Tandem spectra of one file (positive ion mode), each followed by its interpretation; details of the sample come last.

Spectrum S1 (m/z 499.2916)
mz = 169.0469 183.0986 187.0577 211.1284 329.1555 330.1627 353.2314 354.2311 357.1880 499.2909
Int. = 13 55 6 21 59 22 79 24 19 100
assignment = [C6H10NaO4+] [C8H16NaO3+] [C6H12NaO5+] - [C14H26NaO7+] - - - - [C24H44NaO9+ (precursor)]
Annotation: Tentatively CCCCCCCC(CC(=O)O)OC(=O)CC(CCCCC)OC1OC(C)C(O)C(O)C1O or a related isomer (C24H44O9, [M+Na]+). It comes off at 1990 s.
Possible structures for C24H44O9 [M+Na]+ (probability): CCCCCCCC(CC(=O)O)OC(=O)CC(CCCCC)OC1OC(C)C(O)C(O)C1O, p=0.14; CCCCCCCC(CC(=O)OC(CCCCC)CC(=O)O)OC1OC(C)C(O)C(O)C1O (in silico), p=0.05; something else, p=0.81

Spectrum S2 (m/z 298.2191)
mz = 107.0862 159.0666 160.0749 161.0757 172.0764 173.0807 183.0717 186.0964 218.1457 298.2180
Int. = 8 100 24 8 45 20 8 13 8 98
assignment = [C8H11+] - [C10H10NO+] - [C11H10NO+] - - - - [C20H28NO+ (precursor)]
Annotation: Ion formula probably C20H28NO+. This scan alone may not settle the call. It comes off at 1914 s.

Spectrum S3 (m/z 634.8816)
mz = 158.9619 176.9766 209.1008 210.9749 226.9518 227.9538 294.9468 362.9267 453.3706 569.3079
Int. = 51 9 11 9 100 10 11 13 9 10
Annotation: Likely inorganic or metal-containing ion. This scan alone may not settle the call. It comes off at 2152 s.

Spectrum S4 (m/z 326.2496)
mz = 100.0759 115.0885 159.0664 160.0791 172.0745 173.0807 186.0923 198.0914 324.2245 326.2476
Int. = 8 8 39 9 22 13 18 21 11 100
assignment = [C5H10NO+] - - - [C11H10NO+] - [C12H12NO+] [C13H12NO+] - [C22H32NO+ (precursor)]
Annotation: Ion C22H32NO+, likely [M+H]+ of C22H31NO; structure open. It comes off at 2094 s.
Possible structures for C22H31NO [M+H]+ (probability): 2-[(Z)-dodec-7-enyl]-1-methylquinolin-4-one, CCCCC=CCCCCCCc1cc(=O)c2ccccc2n1C, p=0.14; 2-[(Z)-dodec-5-enyl]-1-methylquinolin-4-one, CCCCCCC=CCCCCc1cc(=O)c2ccccc2n1C, p=0.12; 3-[(E)-dodec-1-enyl]-2-methyl-1H-quinolin-4-one, CCCCCCCCCCC=Cc1c(C)[nH]c2ccccc2c1=O, p=0.07; 2-[(Z)-dodec-3-enyl]-1-methylquinolin-4-one, CCCCCCCCC=CCCc1cc(=O)c2ccccc2n1C, p=0.04; something else, p=0.63

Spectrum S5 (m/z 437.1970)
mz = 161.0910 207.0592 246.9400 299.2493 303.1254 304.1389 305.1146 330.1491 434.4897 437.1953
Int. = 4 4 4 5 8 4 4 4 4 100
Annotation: Ion formula probably C24H30NaO6+. Another ion of the same compound would help confirm this. It comes off at 1803 s.

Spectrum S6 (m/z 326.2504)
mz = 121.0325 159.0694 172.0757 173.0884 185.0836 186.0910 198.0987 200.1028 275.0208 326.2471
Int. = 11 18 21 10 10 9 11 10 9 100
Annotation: Ion formula probably C22H32NO+. It comes off at 2097 s.

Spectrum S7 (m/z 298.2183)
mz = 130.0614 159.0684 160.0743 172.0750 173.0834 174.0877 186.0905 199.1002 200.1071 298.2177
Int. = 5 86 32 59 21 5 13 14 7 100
assignment = - - - [C11H10NO+] - - [C12H12NO+] - [C13H14NO+ (C7H14 lost)] [C20H28NO+ (precursor)]
Annotation: Tentatively CCCCCCCCC=CCc1cc(=O)c2ccccc2[nH]1 or a related isomer (C20H27NO, [M+H]+). Likely class: Quinolines and derivatives. It comes off at 1885 s.
Possible structures for C20H27NO [M+H]+ (probability): CCCCCCCCC=CCc1cc(=O)c2ccccc2[nH]1, p=0.50; 2-[(E)-dec-1-enyl]-1-methylquinolin-4-one, CCCCCCCCC=Cc1cc(=O)c2ccccc2n1C, p=0.06; 2-octyl-1-prop-1-enylquinolin-4-one, CC=Cn1c(CCCCCCCC)cc(=O)c2ccccc21, p=0.04; something else, p=0.40

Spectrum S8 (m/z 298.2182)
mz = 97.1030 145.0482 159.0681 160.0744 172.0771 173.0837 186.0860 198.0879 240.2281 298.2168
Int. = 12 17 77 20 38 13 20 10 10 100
assignment = - - - - [C11H10NO+] - - - - -
Annotation: Ion C20H28NO+, likely [M+H]+ of C20H27NO; structure open. It comes off at 1920 s.
Possible structures for C20H27NO [M+H]+ (probability): 2-[(Z)-dec-5-enyl]-1-methylquinolin-4-one, CCCCC=CCCCCc1cc(=O)c2ccccc2n1C, p=0.07; 2-[(Z)-undec-4-enyl]-1H-quinolin-4-one, CCCCCCC=CCCCc1cc(=O)c2ccccc2[nH]1, p=0.04; something else, p=0.89

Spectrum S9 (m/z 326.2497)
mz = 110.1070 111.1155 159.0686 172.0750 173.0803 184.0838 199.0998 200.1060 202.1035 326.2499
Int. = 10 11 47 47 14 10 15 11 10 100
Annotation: Composition C22H32NO+; not identified further. It comes off at 2095 s.

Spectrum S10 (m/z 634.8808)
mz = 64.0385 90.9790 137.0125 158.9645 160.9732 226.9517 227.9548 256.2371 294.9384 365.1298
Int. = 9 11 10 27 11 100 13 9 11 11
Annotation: Likely inorganic or metal-containing ion. This scan alone may not settle the call. It comes off at 2144 s.

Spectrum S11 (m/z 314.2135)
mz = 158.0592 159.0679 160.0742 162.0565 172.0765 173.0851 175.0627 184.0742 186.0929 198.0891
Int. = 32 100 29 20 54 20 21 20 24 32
assignment = [C10H8NO+] - - [C9H8NO2+] [C11H10NO+] - - [C12H10NO+] [C12H12NO+] -
Annotation: Ion C20H28NO2+, likely [M+H]+ of C20H27NO2; structure open. It comes off at 1885 s.
Possible structures for C20H27NO2 [M+H]+ (probability): 2-((Z)-undec-4'-enyl)-4-hydroxyquinoline N-oxide, CCCCCCC=CCCCc1cc(O)c2ccccc2[n+]1[O-], p=0.30; something else, p=0.70

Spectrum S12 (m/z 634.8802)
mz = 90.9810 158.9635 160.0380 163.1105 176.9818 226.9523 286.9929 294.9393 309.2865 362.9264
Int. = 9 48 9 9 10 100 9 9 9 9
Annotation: Likely inorganic or metal-containing ion. This scan alone may not settle the call. It comes off at 2159 s.

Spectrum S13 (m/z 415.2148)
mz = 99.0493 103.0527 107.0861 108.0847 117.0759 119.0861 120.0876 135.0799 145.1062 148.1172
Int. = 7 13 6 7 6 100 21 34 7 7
assignment = - - [C8H11+] - - [C9H11+] - [C9H11O+] - -
Annotation: Ion formula probably C22H32NaO6+. It comes off at 1813 s.
Possible structures for C22H32O6 [M+Na]+ (probability): CC(=O)OCC(=CC(=O)O)CCC1C(C=O)=CC(O)C2C(C)(C)CCCC12C, p=0.35; something else, p=0.65

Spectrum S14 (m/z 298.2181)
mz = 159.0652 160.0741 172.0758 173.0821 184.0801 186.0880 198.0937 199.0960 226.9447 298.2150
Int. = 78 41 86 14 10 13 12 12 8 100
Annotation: Composition C20H28NO+; not identified further. This scan alone may not settle the call. It comes off at 1881 s.

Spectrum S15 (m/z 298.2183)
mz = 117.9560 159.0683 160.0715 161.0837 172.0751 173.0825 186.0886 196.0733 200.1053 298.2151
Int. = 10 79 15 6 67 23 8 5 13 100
assignment = - - - - [C11H10NO+] - - - [C13H14NO+ (C7H14 lost)] [C20H28NO+ (precursor)]
Annotation: Tentatively CCCCCCCCC=CCc1cc(=O)c2ccccc2[nH]1 or a related isomer (C20H27NO, [M+H]+). It comes off at 1882 s.
Possible structures for C20H27NO [M+H]+ (probability): CCCCCCCCC=CCc1cc(=O)c2ccccc2[nH]1, p=0.50; 2-[(E)-dec-1-enyl]-1-methylquinolin-4-one, CCCCCCCCC=Cc1cc(=O)c2ccccc2n1C, p=0.06; 2-octyl-1-prop-1-enylquinolin-4-one, CC=Cn1c(CCCCCCCC)cc(=O)c2ccccc21, p=0.04; something else, p=0.40

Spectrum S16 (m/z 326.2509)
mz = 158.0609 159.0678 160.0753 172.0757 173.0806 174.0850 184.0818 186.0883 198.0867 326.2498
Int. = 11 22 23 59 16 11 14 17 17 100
assignment = [C10H8NO+] - [C10H10NO+] [C11H10NO+] - - - - - [C22H32NO+ (precursor)]
Annotation: Ion C22H32NO+, likely [M+H]+ of C22H31NO; structure open. Likely class: Quinolines and derivatives. It comes off at 2092 s.
Possible structures for C22H31NO [M+H]+ (probability): 2-[(E)-tridec-4-enyl]-1H-quinolin-4-one, CCCCCCCCC=CCCCc1cc(=O)c2ccccc2[nH]1, p=0.05; 3-[(E)-dodec-1-enyl]-2-methyl-1H-quinolin-4-one, CCCCCCCCCCC=Cc1c(C)[nH]c2ccccc2c1=O, p=0.05; 2-[(Z)-dodec-7-enyl]-1-methylquinolin-4-one, CCCCC=CCCCCCCc1cc(=O)c2ccccc2n1C, p=0.05; 2-[(Z)-dodec-5-enyl]-1-methylquinolin-4-one, CCCCCCC=CCCCCc1cc(=O)c2ccccc2n1C, p=0.04; something else, p=0.81

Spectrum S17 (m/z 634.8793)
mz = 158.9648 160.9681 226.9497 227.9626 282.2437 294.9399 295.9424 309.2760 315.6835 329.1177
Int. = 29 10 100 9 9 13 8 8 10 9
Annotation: Likely inorganic or metal-containing ion. This scan alone may not settle the call. It comes off at 2143 s.

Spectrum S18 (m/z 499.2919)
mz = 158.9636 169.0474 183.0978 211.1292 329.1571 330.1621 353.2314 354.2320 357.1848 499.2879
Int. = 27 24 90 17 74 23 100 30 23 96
assignment = - [C6H10NaO4+] [C8H16NaO3+] [C10H20NaO3+] - - - - - [C24H44NaO9+ (precursor)]
Annotation: Tentatively CCCCCCCC(CC(=O)O)OC(=O)CC(CCCCC)OC1OC(C)C(O)C(O)C1O or a related isomer (C24H44O9, [M+Na]+). It comes off at 1991 s.
Possible structures for C24H44O9 [M+Na]+ (probability): CCCCCCCC(CC(=O)O)OC(=O)CC(CCCCC)OC1OC(C)C(O)C(O)C1O, p=0.14; CCCCCCCC(CC(=O)OC(CCCCC)CC(=O)O)OC1OC(C)C(O)C(O)C1O (in silico), p=0.05; something else, p=0.81

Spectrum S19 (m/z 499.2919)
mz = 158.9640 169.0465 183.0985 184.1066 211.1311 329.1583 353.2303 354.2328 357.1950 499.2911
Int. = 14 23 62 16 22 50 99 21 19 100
assignment = - [C6H10NaO4+] [C8H16NaO3+] - - - [C18H34NaO5+] - - [C24H44NaO9+ (precursor)]
Annotation: Tentatively CCCCCCCC(CC(=O)O)OC(=O)CC(CCCCC)OC1OC(C)C(O)C(O)C1O or a related isomer (C24H44O9, [M+Na]+). It comes off at 1993 s.
Possible structures for C24H44O9 [M+Na]+ (probability): CCCCCCCC(CC(=O)O)OC(=O)CC(CCCCC)OC1OC(C)C(O)C(O)C1O, p=0.14; CCCCCCCC(CC(=O)OC(CCCCC)CC(=O)O)OC1OC(C)C(O)C(O)C1O (in silico), p=0.05; something else, p=0.81

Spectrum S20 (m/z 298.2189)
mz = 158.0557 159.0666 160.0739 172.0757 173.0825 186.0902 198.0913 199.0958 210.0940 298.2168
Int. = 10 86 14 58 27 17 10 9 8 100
assignment = - - - [C11H10NO+] - [C12H12NO+] [C13H12NO+] - - [C20H28NO+ (precursor)]
Annotation: Ion formula probably C20H28NO+. This scan alone may not settle the call. It comes off at 1916 s.

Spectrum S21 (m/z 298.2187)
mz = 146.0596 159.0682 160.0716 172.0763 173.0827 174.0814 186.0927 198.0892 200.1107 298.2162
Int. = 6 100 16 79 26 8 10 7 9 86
assignment = [C9H8NO+] - - [C11H10NO+] - - [C12H12NO+] - - [C20H28NO+ (precursor)]
Annotation: Tentatively CCCCCCCCC=CCc1cc(=O)c2ccccc2[nH]1 or a related isomer (C20H27NO, [M+H]+). It comes off at 1884 s.
Possible structures for C20H27NO [M+H]+ (probability): CCCCCCCCC=CCc1cc(=O)c2ccccc2[nH]1, p=0.51; 2-[(E)-dec-1-enyl]-1-methylquinolin-4-one, CCCCCCCCC=Cc1cc(=O)c2ccccc2n1C, p=0.06; 2-octyl-1-prop-1-enylquinolin-4-one, CC=Cn1c(CCCCCCCC)cc(=O)c2ccccc21, p=0.04; something else, p=0.39

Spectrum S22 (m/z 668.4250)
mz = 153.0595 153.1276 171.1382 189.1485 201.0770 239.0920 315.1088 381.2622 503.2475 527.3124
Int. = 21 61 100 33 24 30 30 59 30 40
assignment = - [C10H17O+] [C10H19O2+] [C10H21O3+] [C9H13O5+] [C12H15O5+] [C14H19O8+] - - -
Annotation: Ion C32H62NO13+, likely [M+NH4]+ of C32H58O13; structure open. It comes off at 2037 s.
Possible structures for C32H58O13 [M+NH4]+ (probability): Rha-Rha-C10-C10, CCCCCCCC(CC(=O)O)OC(=O)CC(CCCCCCC)OC1OC(C)C(O)C(O)C1OC1OC(C)C(O)C(O)C1O, p=0.47; CCCCCCCC(CC(=O)O)OC(=O)CC(CCCCCCC)OC1OC(C)C(O)C(OC2OC(C)C(O)C(O)C2O)C1O, p=0.12; something else, p=0.41

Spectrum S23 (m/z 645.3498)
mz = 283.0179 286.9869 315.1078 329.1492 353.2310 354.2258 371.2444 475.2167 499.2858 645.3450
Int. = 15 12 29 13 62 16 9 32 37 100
assignment = - - - - - - - - [C24H44NaO9+] [C30H54NaO13+ (precursor)]
Annotation: Ion formula probably C30H54NaO13+. It comes off at 1822 s.

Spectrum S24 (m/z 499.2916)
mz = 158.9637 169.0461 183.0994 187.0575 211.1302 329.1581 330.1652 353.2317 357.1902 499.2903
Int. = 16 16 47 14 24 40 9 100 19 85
assignment = - [C6H10NaO4+] [C8H16NaO3+] [C6H12NaO5+] [C10H20NaO3+] - - - - [C24H44NaO9+ (precursor)]
Annotation: Tentatively CCCCCCCC(CC(=O)O)OC(=O)CC(CCCCC)OC1OC(C)C(O)C(O)C1O or a related isomer (C24H44O9, [M+Na]+). Likely class: Fatty Acyls. It comes off at 1989 s.
Possible structures for C24H44O9 [M+Na]+ (probability): CCCCCCCC(CC(=O)O)OC(=O)CC(CCCCC)OC1OC(C)C(O)C(O)C1O, p=0.14; CCCCCCCC(CC(=O)OC(CCCCC)CC(=O)O)OC1OC(C)C(O)C(O)C1O (in silico), p=0.05; something else, p=0.81

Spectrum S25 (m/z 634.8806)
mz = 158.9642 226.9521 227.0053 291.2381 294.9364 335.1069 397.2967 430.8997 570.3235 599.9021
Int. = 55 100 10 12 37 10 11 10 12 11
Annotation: Likely inorganic or metal-containing ion. This scan alone may not settle the call. It comes off at 2157 s.

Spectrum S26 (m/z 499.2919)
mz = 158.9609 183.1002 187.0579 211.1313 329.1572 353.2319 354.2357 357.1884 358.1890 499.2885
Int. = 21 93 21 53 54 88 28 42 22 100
assignment = - - [C6H12NaO5+] - - - - - - [C24H44NaO9+ (precursor)]
Annotation: Tentatively CCCCCCCC(CC(=O)O)OC(=O)CC(CCCCC)OC1OC(C)C(O)C(O)C1O or a related isomer (C24H44O9, [M+Na]+). Likely class: Fatty Acyls. It comes off at 1986 s.
Possible structures for C24H44O9 [M+Na]+ (probability): CCCCCCCC(CC(=O)O)OC(=O)CC(CCCCC)OC1OC(C)C(O)C(O)C1O, p=0.14; CCCCCCCC(CC(=O)OC(CCCCC)CC(=O)O)OC1OC(C)C(O)C(O)C1O (in silico), p=0.05; something else, p=0.81

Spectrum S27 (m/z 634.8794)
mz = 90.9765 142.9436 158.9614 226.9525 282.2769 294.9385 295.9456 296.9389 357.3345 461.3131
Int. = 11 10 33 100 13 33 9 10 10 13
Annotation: Likely inorganic or metal-containing ion. This scan alone may not settle the call. It comes off at 2134 s.

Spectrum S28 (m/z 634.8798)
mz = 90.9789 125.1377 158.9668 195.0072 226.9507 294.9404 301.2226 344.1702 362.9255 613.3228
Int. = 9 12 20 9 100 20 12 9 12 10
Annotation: Likely inorganic or metal-containing ion. This scan alone may not settle the call. It comes off at 2139 s.

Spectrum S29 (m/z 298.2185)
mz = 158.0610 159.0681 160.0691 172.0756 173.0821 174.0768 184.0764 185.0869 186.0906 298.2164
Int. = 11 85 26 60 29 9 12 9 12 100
assignment = [C10H8NO+] - - [C11H10NO+] - - [C12H10NO+] - [C12H12NO+] [C20H28NO+ (precursor)]
Annotation: Tentatively CCCCCCCCC=CCc1cc(=O)c2ccccc2[nH]1 or a related isomer (C20H27NO, [M+H]+). Likely class: Quinolines and derivatives. It comes off at 1888 s.
Possible structures for C20H27NO [M+H]+ (probability): CCCCCCCCC=CCc1cc(=O)c2ccccc2[nH]1, p=0.50; 2-[(E)-dec-1-enyl]-1-methylquinolin-4-one, CCCCCCCCC=Cc1cc(=O)c2ccccc2n1C, p=0.06; 2-octyl-1-prop-1-enylquinolin-4-one, CC=Cn1c(CCCCCCCC)cc(=O)c2ccccc21, p=0.04; something else, p=0.40

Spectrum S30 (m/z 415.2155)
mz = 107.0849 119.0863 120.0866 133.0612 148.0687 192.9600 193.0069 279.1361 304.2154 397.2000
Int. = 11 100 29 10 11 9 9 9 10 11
assignment = [C8H11+] [C9H11+] - - - - - [C19H19O2+] - [C24H29O5+ (H2O lost)]
Annotation: Ion formula probably C24H31O6+. It comes off at 1806 s.
Possible structures for C24H30O6 [M+H]+ (probability): Austinoneol, C=C1C2(C)CC3=C(C)C4(C=CC(=O)OC4(C)C)CCC3(C)C1(C(=O)OC)C(=O)C2O, p=0.13; CCc1ccc(C2OC3COC(c4ccc(CC)cc4)OC3C(C(O)CO)O2)cc1, p=0.08; Dimethyldibenzylidene sorbitol, Cc1ccc(C2OC3COC(c4ccc(C)c(C)c4)OC3C(C(O)CO)O2)cc1C, p=0.06; something else, p=0.73

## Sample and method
Sample origin: Pseudomonas aeruginosa
Instrument: maXis
Preparation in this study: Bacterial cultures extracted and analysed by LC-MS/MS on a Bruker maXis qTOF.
Sample metadata: strain: PAO1 phzF2 transposon mutant; genotype: phzF2 transposon insertion mutant
Dataset: Paeruginosa PAO1 - PhzF2 metabolomics
